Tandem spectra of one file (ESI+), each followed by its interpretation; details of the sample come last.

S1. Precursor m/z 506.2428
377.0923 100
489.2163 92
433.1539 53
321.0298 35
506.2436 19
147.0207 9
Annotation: Ion C23H42NO7P2+, likely [M+NH4]+ of C23H38O7P2; structure open. Confidence 0.81. Retention 137 s.
Peaks:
147.0207: C5H8O3P+
321.0298: C11H15O7P2+
377.0923: C15H23O7P2+
433.1539: C19H31O7P2+ loss of C4H11N
489.2163: C23H39O7P2+ loss of NH3
506.2436: C23H42NO7P2+ (precursor)
Possible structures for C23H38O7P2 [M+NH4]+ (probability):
CC(C)(C)c1cc(C(C)(C)C)c(OP2OCC3(CO2)COP(=O)(O)OC3)c(C(C)(C)C)c1 (in silico): 0.18
none of these: 0.82

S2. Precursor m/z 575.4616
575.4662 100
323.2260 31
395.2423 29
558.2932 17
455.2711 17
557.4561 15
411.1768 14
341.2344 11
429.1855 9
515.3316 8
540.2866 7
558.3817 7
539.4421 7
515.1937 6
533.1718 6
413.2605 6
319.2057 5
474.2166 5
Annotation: Ion formula probably C36H63O5+. A better scan would help confirm this. Retention 138 s.

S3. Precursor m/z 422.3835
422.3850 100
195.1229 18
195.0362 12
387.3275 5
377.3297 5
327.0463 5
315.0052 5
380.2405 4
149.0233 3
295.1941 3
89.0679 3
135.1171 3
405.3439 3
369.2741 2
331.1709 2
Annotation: Ion formula probably C23H52NO5+. A better scan would help confirm this. Retention 140 s.

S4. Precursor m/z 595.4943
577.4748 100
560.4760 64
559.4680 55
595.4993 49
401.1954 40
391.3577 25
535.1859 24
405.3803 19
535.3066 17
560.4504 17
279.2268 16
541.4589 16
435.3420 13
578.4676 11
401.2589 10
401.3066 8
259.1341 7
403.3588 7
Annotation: Ion formula probably C36H67O6+. A better scan would help confirm this. Retention 141 s.

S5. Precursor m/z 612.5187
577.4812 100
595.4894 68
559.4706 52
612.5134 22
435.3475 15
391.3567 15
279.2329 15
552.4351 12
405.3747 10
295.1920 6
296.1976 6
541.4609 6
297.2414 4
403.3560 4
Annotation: Ion C36H70NO6+, likely [M+NH4]+ of C36H66O6; structure open. Confidence 0.86. Retention 141 s.
Peaks:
279.2329: C18H31O2+
295.1920: C17H27O4+
297.2414: C18H33O3+
391.3567: C26H47O2+
405.3747: C27H49O2+
541.4609: C36H61O3+ loss of H9NO3
559.4706: C36H63O4+ loss of 2 H2O + NH3
577.4812: C36H65O5+ loss of H2O + NH3

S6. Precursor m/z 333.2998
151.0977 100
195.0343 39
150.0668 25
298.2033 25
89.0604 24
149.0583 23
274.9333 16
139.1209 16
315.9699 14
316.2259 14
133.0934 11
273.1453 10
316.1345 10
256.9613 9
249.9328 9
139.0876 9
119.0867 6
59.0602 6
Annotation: Low-mass fragments fit 119.0867 C9H11+, 89.0604 C4H9O2+, 59.0602 C2H7N2+. No formula scored well. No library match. Retention 142 s.

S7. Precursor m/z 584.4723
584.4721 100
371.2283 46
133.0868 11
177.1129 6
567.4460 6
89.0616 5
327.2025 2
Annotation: Ion C30H66NO9+, likely [M+NH4]+ of C30H62O9; structure open. Confidence 0.81. Retention 144 s.
Peaks:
133.0868: C6H13O3+
177.1129: C8H17O4+
327.2025: C14H31O8+
371.2283: C16H35O9+
567.4460: C30H63O9+ loss of NH3
584.4721: C30H66NO9+ (precursor)
Possible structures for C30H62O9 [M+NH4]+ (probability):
CCCCCCCCCCCCCCOCCOCCOCCOCCOCCOCCOCCOCCO: 0.43
CCCCCCCCCCCCC(C)OCCOCCOCCOCCOCCOCCOCCOCCO (in silico): 0.05
none of these: 0.52

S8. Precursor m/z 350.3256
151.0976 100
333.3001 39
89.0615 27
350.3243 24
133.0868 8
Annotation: [M+NH4]+ of C19H40O4; a weak lead is 2-[2-(2-tridecoxyethoxy)ethoxy]ethanol, CCCCCCCCCCCCCOCCOCCOCCO or something close to it. Likely class: Organooxygen compounds. Confidence 0.51. Retention 145 s.
Peaks:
151.0976: C6H15O4+
333.3001: C19H41O4+ loss of NH3
350.3243: C19H44NO4+ (precursor)
Possible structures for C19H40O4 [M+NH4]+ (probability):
2-[2-(2-tridecoxyethoxy)ethoxy]ethanol, CCCCCCCCCCCCCOCCOCCOCCO: 0.51
none of these: 0.49

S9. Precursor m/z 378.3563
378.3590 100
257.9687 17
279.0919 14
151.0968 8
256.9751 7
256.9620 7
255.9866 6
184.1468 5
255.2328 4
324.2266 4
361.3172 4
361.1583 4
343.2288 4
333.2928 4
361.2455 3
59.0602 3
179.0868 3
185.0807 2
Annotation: Low-mass fragments fit 59.0602 C2H7N2+. No formula scored well. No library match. Retention 145 s.

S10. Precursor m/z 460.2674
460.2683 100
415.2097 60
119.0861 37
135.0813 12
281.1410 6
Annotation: Ion formula probably C26H38NO6+. Confidence 0.59. Retention 146 s.
Peaks:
119.0861: C9H11+
135.0813: C9H11O+
415.2097: C24H31O6+ loss of C2H7N
460.2683: C26H38NO6+ (precursor)

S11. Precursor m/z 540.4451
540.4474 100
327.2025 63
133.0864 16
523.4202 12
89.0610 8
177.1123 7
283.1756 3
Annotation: Ion C28H62NO8+, likely [M+NH4]+ of C28H58O8; structure open. Confidence 0.87. Retention 148 s.
Peaks:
283.1756: C12H27O7+
327.2025: C14H31O8+
523.4202: C28H59O8+ loss of NH3
540.4474: C28H62NO8+ (precursor)
Possible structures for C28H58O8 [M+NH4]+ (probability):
CCCCCCCCCCCCCCOCCOCCOCCOCCOCCOCCOCCO: 0.26
CCCCCCCCCCCCC(C)OCCOCCOCCOCCOCCOCCOCCO (in silico): 0.06
none of these: 0.68

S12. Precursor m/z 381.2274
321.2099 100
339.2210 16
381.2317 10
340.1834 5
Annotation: Neutral losses: C2H4O2 to 321.2099. Ranked ion formulas (unconfirmed): C22H29N4O2+ (78% of fragment height). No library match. Retention 153 s.

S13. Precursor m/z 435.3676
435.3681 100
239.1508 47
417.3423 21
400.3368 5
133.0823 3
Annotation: Ion C24H51O6+, likely [M+H]+ of C24H50O6; structure open. Confidence 0.78. Retention 160 s.
Peaks:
239.1508: C10H23O6+
435.3681: C24H51O6+ (precursor)
Possible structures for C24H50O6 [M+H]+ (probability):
CCCCCCCCCCCCCCOCCOCCOCCOCCOCCO: 0.43
none of these: 0.57

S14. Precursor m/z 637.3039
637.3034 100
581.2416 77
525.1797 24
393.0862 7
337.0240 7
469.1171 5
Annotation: Ion formula probably C33H51O8P2+. This ion alone may not settle the call. Confidence 0.73. Retention 161 s.
Peaks:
337.0240: C11H15O8P2+
393.0862: C15H23O8P2+
469.1171: C21H27O8P2+
525.1797: C25H35O8P2+
581.2416: C29H43O8P2+ loss of C4H8
637.3034: C33H51O8P2+ (precursor)

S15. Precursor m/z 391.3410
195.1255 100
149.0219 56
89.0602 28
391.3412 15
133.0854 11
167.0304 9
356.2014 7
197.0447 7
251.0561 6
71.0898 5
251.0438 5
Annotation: Ion formula probably C22H47O5+. A better scan would help confirm this. Retention 163 s.

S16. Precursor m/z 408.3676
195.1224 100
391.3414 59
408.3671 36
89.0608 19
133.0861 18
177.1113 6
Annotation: [M+NH4]+ of C22H46O5; a weak lead is 2-[2-[2-(2-tetradecoxyethoxy)ethoxy]ethoxy]ethanol, CCCCCCCCCCCCCCOCCOCCOCCOCCO or something close to it. Likely class: Organooxygen compounds. Confidence 0.51. Retention 163 s.
Peaks:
195.1224: C8H19O5+
391.3414: C22H47O5+ loss of NH3
408.3671: C22H50NO5+ (precursor)
Possible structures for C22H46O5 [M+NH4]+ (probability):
2-[2-[2-(2-tetradecoxyethoxy)ethoxy]ethoxy]ethanol, CCCCCCCCCCCCCCOCCOCCOCCOCCO: 0.51
none of these: 0.49

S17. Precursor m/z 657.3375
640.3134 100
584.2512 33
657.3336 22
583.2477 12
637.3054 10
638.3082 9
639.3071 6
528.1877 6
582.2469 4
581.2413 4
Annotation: Neutral losses: NH3 to 640.3134. Ranked ion formulas (unconfirmed): C32H53N2O10S+ (74% of fragment height). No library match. Retention 163 s.

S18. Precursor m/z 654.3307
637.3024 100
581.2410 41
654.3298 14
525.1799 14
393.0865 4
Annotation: Ion formula probably C33H54NO8P2+. Retention 168 s.

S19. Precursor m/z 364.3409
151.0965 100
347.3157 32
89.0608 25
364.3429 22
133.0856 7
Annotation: [M+NH4]+ of C20H42O4; probably 2-[2-(2-tetradecoxyethoxy)ethoxy]ethanol, CCCCCCCCCCCCCCOCCOCCOCCO or a near isomer. Likely class: Organooxygen compounds. Confidence 0.72. Retention 171 s.
Peaks:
151.0965: C6H15O4+
347.3157: C20H43O4+ loss of NH3
364.3429: C20H46NO4+ (precursor)
Possible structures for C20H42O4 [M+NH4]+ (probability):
2-[2-(2-tetradecoxyethoxy)ethoxy]ethanol, CCCCCCCCCCCCCCOCCOCCOCCO: 0.72
none of these: 0.28

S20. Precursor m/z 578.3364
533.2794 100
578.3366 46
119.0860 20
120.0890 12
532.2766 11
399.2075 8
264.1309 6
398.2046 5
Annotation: Neutral losses: C2H7N to 533.2794. Low-mass fragments fit 119.0860 C9H11+. No formula scored well. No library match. Retention 171 s.

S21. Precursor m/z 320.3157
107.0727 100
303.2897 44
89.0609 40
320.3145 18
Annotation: The ion is C18H42NO3+. Retention 173 s.

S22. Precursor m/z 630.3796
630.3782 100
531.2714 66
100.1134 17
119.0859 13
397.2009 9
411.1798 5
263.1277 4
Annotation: Low-mass fragments fit 119.0859 C9H11+, 100.1134 C6H14N+. No formula scored well. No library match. Retention 174 s.

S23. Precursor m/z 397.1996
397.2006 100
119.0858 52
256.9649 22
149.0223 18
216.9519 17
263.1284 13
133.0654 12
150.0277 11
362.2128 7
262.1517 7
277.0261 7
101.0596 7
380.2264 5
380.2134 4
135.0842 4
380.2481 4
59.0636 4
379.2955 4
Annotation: Low-mass fragments fit 119.0858 C9H11+. No formula scored well. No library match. Retention 176 s.

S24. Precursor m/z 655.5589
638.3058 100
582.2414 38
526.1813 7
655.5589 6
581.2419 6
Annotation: The ion is C38H75N2O6+. This ion alone may not settle the call. Some main peaks are unassigned, so the spectrum may be mixed. Retention 177 s.

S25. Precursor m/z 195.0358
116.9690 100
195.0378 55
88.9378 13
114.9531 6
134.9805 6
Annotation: Likely inorganic or metal-containing ion. Confidence 0.80. Retention 180 s.

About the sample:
Organism or sample type: Homo sapiens
Material: serum
Time: 3 months
Treatment: aromatase inhibitor therapy
Clinical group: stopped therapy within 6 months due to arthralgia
Method: positive mode
Title: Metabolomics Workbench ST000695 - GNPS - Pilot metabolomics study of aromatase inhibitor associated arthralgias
